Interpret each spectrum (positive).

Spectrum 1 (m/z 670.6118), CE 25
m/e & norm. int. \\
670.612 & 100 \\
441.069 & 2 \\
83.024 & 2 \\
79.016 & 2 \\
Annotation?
Composition C42H81NNaO3+; not identified further. This ion alone may not settle the call. tR 12.4 min.

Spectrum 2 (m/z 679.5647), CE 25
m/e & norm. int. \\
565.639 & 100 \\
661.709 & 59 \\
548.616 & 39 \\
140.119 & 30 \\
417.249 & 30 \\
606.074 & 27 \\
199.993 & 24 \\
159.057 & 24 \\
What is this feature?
Reads as inorganic or metal-containing ion. This scan alone may not settle the call. Estimated probability 0.78. tR 12.5 min.

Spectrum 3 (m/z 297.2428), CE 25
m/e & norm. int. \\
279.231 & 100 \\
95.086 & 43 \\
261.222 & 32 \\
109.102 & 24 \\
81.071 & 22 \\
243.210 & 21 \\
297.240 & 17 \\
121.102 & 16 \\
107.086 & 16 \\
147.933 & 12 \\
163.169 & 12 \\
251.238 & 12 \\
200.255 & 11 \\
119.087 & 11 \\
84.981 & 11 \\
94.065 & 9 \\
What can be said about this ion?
Composition C18H33O3+; not identified further. tR 12.5 min.

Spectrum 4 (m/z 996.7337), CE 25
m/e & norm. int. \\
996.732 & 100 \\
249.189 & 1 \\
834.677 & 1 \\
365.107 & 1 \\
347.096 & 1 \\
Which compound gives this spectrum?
Best ion formula, uncertain: C54H103NNaO13+. This scan alone may not settle the call. Estimated probability 0.90. tR 12.6 min.
Peak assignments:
- 347.096 C12H20NaO10+
- 365.107 C12H22NaO11+
- 996.732 C54H103NNaO13+ (precursor)

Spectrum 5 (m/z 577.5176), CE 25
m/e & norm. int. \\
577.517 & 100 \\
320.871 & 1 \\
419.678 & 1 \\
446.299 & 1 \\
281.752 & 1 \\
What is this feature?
Reads as inorganic or metal-containing ion. Estimated probability 0.65. tR 12.6 min.

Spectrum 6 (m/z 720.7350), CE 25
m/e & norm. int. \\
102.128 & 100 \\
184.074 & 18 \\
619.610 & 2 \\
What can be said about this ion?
Small ions: 102.128 C6H16N+. Candidate ion formulas, none certain: C46H94N3O2+ (score 0.09, explains 49%). tR 12.7 min.

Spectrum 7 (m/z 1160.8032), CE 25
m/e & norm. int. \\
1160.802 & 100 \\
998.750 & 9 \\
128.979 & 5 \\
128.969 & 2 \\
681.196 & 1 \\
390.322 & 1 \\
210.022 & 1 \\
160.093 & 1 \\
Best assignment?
Tentatively iGb3Cer d18:0/24:0, CCCCCCCCCCCCCCCCCCCCCCCC(=O)NC(COC1OC(CO)C(OC2OC(CO)C(O)C(OC3OC(CO)C(O)C(O)C3O)C2O)C(O)C1O)C(O)CCCCCCCCCCCCCCC or a related isomer (C60H115NO18, [M+Na]+). This ion alone may not settle the call. Estimated probability 0.52. tR 12.7 min.
Peak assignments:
- 128.979 C2H2NaO5+
- 998.750 C54H105NNaO13+
- 1160.802 C60H115NNaO18+ (precursor)

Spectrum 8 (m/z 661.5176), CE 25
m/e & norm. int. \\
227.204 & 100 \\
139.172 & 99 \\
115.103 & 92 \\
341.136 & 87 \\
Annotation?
Composition C39H74KO5+; not identified further. This ion alone may not settle the call. Much of the strong signal is not assigned to this ion. tR 12.7 min.

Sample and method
Organism or sample type: Homo sapiens
MS platform: Thermo Q Exactive Orbitrap
This injection: material: renal cancer cells; genotype: STBD1 knockdown (shSTBD1); strain: RCC4; method: positive ion mode; medium: DMEM with 10% fetal bovine serum; extract: methanol-chloroform lipid extraction
Dataset: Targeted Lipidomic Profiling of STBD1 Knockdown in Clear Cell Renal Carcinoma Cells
